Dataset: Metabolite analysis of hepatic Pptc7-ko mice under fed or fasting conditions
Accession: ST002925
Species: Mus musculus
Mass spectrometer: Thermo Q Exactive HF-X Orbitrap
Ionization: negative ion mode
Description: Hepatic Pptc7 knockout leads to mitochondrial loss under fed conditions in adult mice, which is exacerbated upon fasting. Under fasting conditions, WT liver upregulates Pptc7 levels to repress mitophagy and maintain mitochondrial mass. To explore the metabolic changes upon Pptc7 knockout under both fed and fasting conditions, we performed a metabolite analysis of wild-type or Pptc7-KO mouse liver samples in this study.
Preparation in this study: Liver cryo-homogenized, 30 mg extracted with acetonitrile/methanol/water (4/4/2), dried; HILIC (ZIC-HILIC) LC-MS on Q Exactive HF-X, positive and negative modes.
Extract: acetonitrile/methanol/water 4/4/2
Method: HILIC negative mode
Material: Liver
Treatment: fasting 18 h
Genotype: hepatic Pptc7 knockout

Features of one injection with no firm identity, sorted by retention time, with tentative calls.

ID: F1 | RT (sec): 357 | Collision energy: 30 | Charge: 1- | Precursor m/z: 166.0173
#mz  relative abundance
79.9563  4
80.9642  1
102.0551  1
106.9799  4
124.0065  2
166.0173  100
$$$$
[M-H]- of C4H9NO4S, probably N-Acetyltaurine, CC(=O)NCCS(=O)(=O)O. Likely class: Organic sulfonic acids and derivatives. Confidence 0.75.
Possible structures for C4H9NO4S [M-H]- (probability): N-Acetyltaurine, CC(=O)NCCS(=O)(=O)O: 75% | not listed: 25%

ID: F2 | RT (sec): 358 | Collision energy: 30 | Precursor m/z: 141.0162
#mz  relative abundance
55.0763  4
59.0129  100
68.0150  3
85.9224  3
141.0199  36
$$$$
Best ion formula, uncertain: C4H6NaO4-. Another ion of the same compound would help confirm this. Confidence 0.66.

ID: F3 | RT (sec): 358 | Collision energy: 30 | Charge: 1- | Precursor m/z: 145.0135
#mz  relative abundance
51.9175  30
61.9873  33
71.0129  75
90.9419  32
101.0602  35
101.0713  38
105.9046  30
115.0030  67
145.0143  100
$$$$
Best ion formula, uncertain: C5H5O5-. This scan alone may not settle the call.
